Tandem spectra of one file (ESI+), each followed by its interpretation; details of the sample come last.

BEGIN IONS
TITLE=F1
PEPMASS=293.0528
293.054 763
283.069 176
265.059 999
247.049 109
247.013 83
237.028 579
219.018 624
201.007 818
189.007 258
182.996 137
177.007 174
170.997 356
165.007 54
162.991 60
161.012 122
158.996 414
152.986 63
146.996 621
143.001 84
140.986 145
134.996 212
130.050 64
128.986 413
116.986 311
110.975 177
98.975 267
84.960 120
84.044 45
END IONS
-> Likely calcium adduct ion: CaC9H17O8+. Confidence 0.96. tR 113 s.

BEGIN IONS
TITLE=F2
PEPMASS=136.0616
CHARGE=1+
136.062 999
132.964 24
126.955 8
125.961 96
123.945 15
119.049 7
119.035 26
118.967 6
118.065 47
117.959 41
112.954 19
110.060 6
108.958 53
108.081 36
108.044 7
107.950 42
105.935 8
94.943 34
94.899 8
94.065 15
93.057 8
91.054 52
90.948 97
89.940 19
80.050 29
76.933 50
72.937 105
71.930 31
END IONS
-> Best ion formula, uncertain: C5H6N5+. tR 40 s.

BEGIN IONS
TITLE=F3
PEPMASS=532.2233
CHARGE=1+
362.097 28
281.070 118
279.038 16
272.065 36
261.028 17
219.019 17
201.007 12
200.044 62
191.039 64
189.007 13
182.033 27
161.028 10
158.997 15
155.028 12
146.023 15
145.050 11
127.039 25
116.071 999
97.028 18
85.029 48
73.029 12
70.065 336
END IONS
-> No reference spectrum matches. No confident formula. Low-mass fragments fit 116.071 C5H10NO2+, 70.065 C4H8N+. tR 71 s.

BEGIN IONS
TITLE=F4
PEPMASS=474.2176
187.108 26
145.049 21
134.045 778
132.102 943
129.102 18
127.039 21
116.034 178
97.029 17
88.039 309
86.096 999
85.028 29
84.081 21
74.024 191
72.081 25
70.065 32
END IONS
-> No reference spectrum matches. No confident formula. Low-mass fragments fit 132.102 C6H14NO2+, 116.034 C4H6NO3+, 88.039 C3H6NO2+, 86.096 C5H12N+, 74.024 C2H4NO2+. tR 75 s.

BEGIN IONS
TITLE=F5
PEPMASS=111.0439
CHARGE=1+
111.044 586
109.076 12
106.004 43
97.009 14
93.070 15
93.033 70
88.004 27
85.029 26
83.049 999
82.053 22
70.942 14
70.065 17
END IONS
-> Likely formula C6H6O2 ([M+H]+, ion C6H7O2+). Confidence 0.82. tR 106 s.
Annotated peaks: 111.044 = precursor | 93.033 = C6H5O+ loss of H2O | 83.049 = C5H7O+ loss of CO
Possible structures for C6H6O2 [M+H]+ (probability): Hydroquinone, Oc1ccc(O)cc1, p=0.09 | Resorcinol, Oc1cccc(O)c1, p=0.06 | Catechol, Oc1ccccc1O, p=0.06 | 5-Methylfurfural, Cc1ccc(C=O)o1, p=0.04 | not listed, p=0.75

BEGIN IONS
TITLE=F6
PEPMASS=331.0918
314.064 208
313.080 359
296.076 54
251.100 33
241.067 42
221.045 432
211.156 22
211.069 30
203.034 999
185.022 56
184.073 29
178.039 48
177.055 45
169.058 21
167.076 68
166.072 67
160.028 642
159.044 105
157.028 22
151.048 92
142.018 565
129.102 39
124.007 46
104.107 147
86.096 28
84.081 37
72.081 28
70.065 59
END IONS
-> Likely calcium adduct ion: CaC10H19N4O6+. Confidence 0.59. tR 66 s.

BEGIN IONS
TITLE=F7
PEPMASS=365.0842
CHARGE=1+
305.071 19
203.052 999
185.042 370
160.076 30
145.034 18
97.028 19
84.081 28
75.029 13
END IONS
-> [M+Na]+ of C15H18O9; a weak lead is Caffeic acid hexoside, O=C(C=Cc1ccc(O)c(O)c1)OC1OC(CO)C(O)C(O)C1O or something close to it. Confidence 0.56. tR 110 s.
Annotated peaks: 203.052 = C6H12NaO6+ loss of C9H6O3 | 185.042 = C6H10NaO5+ loss of C9H8O4
Possible structures for C15H18O9 [M+Na]+ (probability): Caffeic acid hexoside, O=C(C=Cc1ccc(O)c(O)c1)OC1OC(CO)C(O)C(O)C1O, p=0.09 | O=CC(OC(=O)C=Cc1ccc(O)c(O)c1)C(O)C(O)C(O)CO, p=0.04 | not listed, p=0.87

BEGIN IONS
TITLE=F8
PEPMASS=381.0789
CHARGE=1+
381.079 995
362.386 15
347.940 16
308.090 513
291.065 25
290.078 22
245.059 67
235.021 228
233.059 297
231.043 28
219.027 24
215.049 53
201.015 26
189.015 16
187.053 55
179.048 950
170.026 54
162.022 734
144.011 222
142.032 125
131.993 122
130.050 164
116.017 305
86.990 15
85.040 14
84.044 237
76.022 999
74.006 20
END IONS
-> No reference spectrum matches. No confident formula. Losses from the precursor: C6H10O4 to 235.021. Low-mass fragments fit 130.050 C5H8NO3+, 84.044 C4H6NO+. tR 84 s.

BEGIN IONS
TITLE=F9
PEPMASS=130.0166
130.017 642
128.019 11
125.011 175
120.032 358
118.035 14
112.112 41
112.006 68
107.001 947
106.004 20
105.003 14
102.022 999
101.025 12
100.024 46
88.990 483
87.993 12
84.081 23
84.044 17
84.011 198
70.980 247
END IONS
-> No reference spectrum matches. No confident formula. Losses from the precursor: CO to 102.022, CH2O2 to 84.011. tR 47 s.

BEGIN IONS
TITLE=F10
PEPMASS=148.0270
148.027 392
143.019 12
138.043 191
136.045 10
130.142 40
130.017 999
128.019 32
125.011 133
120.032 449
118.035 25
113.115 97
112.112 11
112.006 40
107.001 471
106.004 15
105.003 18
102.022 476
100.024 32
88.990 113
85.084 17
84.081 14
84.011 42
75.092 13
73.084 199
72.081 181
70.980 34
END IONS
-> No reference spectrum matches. No confident formula. Losses from the precursor: H2O to 130.017, CO to 120.032, CH2O2 to 102.022. tR 49 s.

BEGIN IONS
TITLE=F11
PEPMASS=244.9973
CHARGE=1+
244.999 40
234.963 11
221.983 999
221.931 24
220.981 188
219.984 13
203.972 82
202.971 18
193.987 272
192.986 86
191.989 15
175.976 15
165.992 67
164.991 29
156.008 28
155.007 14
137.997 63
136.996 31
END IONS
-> Reads as inorganic or metal-containing ion. Confidence 0.80. tR 51 s.

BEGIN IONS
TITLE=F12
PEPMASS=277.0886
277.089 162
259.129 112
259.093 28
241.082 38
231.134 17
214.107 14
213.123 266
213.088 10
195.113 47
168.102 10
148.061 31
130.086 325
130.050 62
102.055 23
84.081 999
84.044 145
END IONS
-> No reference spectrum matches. No confident formula. tR 85 s.

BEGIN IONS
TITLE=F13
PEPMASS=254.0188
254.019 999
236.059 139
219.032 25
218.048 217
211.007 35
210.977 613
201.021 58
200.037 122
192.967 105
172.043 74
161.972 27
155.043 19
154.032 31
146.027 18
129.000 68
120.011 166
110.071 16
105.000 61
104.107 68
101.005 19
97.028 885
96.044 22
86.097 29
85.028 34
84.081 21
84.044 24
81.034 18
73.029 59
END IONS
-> Tentatively glycerol-3-phosphoethanolamine, NCCOP(=O)(O)OCC(O)CO (C5H14NO6P, [M+K]+). Another ion of the same compound would help confirm this. Confidence 0.69. tR 66 s.
Annotated peaks: 254.019 = precursor | 210.977 = C3H9KO6P+ loss of C2H5N | 192.967 = C3H7KO5P+ loss of C2H7NO | 97.028 = C5H5O2+ loss of H9KNO4P | 73.029 = C3H5O2+ loss of C2H9KNO4P

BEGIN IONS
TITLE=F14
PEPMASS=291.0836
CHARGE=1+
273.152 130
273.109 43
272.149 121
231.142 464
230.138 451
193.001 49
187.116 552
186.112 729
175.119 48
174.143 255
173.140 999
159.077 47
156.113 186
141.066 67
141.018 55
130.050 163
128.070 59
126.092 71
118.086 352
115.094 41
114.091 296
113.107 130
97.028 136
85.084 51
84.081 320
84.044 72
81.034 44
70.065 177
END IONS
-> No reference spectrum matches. No confident formula. Low-mass fragments fit 156.113 C7H14N3O+, 141.066 C6H9N2O2+, 141.018 C6H5O4+, 130.050 C5H8NO3+, 128.070 C6H10NO2+, 126.092 C7H12NO+, 118.086 C5H12NO2+, 114.091 C6H12NO+, 113.107 C6H13N2+, 97.028 C5H5O2+, 84.081 C5H10N+, 84.044 C4H6NO+, 70.065 C4H8N+. tR 100 s.

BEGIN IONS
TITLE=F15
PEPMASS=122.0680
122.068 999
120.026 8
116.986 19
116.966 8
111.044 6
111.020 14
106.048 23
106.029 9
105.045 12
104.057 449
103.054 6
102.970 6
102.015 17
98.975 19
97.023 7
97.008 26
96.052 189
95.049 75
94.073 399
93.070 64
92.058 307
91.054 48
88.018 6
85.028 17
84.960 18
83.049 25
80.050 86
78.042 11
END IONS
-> The ion is C8H9O+. What was isolated is the M+1 isotope of that ion. tR 104 s.

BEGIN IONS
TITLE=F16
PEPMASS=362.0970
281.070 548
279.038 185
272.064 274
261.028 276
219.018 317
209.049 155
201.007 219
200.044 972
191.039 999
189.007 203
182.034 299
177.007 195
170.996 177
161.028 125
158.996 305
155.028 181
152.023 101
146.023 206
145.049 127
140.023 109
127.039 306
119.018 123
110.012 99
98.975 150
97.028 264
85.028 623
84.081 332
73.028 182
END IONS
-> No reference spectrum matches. No confident formula. Losses from the precursor: C6H10O5 to 200.044, C6H12O6 to 182.034. Low-mass fragments fit 127.039 C6H7O3+, 97.028 C5H5O2+, 85.028 C4H5O2+, 84.081 C5H10N+, 73.028 C3H5O2+. tR 77 s.

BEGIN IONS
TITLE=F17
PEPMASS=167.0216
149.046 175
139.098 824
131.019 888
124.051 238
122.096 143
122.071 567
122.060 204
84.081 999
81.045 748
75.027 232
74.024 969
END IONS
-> Best ion formula, uncertain: C5H8KN2O2+. Another ion of the same compound would help confirm this. tR 65 s.

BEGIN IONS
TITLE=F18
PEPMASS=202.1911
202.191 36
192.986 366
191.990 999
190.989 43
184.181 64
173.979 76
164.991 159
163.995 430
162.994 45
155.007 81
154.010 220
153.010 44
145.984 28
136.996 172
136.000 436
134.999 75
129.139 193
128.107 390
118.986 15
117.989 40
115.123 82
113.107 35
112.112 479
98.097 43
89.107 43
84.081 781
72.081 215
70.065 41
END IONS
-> Best ion formula, uncertain: C10H24N3O+. The call may need more than this one scan. Some main peaks are unassigned, so the spectrum may be mixed. tR 55 s.

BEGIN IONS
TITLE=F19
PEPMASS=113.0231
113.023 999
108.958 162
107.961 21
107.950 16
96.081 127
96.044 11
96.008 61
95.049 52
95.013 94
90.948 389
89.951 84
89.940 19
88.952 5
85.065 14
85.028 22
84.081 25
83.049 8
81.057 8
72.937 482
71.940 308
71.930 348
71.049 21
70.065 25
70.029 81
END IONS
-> Likely formula C5H4O3 ([M+H]+, ion C5H5O3+). Some main peaks are unassigned, so the spectrum may be mixed. tR 39 s.

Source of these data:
Sample origin: Solanum lycopersicum
Instrument: Q Exactive
Preparation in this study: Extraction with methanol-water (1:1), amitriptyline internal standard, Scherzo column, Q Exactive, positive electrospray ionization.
Sample: material: Seedling; method: Scherzo column, positive ESI, Q Exactive; time: 48h; extract: methanol-water (1:1)
Dataset: Tomato Endophyte Positive Mode
Accession: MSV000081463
